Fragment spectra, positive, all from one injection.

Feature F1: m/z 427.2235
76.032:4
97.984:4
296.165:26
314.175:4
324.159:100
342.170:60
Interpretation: Not annotated. RT = 45.3 min

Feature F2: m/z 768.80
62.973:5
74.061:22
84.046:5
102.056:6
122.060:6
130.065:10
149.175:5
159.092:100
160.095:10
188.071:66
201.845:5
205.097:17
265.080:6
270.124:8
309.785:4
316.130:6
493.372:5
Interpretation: By mass alone: 102.056 C4H8NO2+, 84.046 C4H6NO+, 74.061 C3H8NO+. RT = 45.3 min

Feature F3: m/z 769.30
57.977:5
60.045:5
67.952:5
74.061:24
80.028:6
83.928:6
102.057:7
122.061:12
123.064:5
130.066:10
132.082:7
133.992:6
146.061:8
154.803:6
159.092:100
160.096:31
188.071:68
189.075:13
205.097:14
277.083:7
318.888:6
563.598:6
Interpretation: By mass alone: 132.082 C9H10N+, 130.066 C9H8N+, 102.057 C4H8NO2+, 74.061 C3H8NO+, 60.045 C2H6NO+. RT = 45.2 min

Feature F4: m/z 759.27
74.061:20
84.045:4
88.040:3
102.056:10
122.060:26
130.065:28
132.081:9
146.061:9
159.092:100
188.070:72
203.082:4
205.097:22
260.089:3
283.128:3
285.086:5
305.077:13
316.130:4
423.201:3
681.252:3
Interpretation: By mass alone: 132.081 C9H10N+, 102.056 C4H8NO2+, 74.061 C3H8NO+. RT = 45.2 min

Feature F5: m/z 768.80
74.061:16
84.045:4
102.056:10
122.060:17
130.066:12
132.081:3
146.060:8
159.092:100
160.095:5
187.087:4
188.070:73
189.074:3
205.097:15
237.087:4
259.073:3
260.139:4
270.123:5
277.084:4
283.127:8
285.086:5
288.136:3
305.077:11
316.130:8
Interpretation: By mass alone: 130.066 C9H8N+, 102.056 C4H8NO2+, 74.061 C3H8NO+. RT = 45.2 min

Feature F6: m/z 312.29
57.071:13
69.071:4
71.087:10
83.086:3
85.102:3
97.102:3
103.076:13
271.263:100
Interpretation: By mass alone: 71.087 C5H11+, 57.071 C4H9+. RT = 45.3 min

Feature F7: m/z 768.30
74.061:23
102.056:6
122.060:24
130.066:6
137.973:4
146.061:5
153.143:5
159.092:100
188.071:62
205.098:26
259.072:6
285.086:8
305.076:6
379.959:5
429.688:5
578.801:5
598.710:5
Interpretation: By mass alone: 102.056 C4H8NO2+, 74.061 C3H8NO+. RT = 45.3 min

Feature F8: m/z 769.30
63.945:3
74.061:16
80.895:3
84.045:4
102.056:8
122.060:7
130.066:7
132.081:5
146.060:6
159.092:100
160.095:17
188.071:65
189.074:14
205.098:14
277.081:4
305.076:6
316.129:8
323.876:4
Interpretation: By mass alone: 132.081 C9H10N+, 130.066 C9H8N+, 102.056 C4H8NO2+, 74.061 C3H8NO+. RT = 45.2 min

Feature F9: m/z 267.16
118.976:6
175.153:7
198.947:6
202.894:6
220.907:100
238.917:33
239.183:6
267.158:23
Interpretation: Reads as inorganic or metal-containing ion. A better scan would help confirm this. (p = 0.78). RT = 45.3 min

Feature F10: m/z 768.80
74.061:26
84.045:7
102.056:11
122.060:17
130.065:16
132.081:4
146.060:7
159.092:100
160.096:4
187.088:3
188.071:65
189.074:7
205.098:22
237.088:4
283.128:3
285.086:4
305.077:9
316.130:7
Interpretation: By mass alone: 102.056 C4H8NO2+, 84.045 C4H6NO+, 74.061 C3H8NO+. RT = 45.2 min

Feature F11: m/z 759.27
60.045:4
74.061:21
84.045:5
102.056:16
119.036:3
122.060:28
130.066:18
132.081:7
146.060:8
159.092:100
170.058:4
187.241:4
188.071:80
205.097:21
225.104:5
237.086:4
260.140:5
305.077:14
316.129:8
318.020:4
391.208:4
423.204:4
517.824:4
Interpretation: By mass alone: 130.066 C9H8N+, 102.056 C4H8NO2+, 74.061 C3H8NO+. Commonly read as 130.066 (indole methylene), though other structures fit. RT = 45.2 min

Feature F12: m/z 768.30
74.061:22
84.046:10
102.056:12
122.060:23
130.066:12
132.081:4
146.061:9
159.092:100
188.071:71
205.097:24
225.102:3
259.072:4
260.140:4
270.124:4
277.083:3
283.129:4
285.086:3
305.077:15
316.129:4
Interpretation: By mass alone: 130.066 C9H8N+, 102.056 C4H8NO2+, 84.046 C4H6NO+, 74.061 C3H8NO+. RT = 45.2 min

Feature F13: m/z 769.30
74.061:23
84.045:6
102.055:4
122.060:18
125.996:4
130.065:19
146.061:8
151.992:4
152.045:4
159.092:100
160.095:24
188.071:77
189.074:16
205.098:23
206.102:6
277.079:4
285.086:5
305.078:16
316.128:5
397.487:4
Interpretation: By mass alone: 84.045 C4H6NO+, 74.061 C3H8NO+. RT = 45.2 min

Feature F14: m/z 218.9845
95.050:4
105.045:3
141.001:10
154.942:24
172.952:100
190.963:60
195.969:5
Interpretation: Reads as inorganic or metal-containing ion. (p = 0.80). RT = 45.3 min

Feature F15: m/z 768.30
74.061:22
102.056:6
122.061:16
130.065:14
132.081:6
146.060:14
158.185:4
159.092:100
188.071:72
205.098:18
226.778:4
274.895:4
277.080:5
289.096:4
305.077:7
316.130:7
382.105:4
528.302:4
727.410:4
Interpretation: By mass alone: 102.056 C4H8NO2+, 74.061 C3H8NO+. RT = 45.2 min

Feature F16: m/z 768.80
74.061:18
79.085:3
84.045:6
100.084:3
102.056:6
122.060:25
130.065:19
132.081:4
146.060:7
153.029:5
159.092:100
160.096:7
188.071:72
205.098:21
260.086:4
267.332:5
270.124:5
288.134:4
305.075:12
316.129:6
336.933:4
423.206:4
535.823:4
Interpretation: By mass alone: 102.056 C4H8NO2+, 84.045 C4H6NO+, 74.061 C3H8NO+. RT = 45.2 min

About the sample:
Organism or sample type: Streptomyces coelicolor
Instrument: Diones UltiMate 3000
Study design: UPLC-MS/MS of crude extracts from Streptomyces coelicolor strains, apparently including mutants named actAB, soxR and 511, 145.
Preparation in this study: Crude extracts of Streptomyces coelicolor analysed by UPLC-MS/MS on a Dionex UltiMate 3000 system.
Title: Streptomyces data August 2019
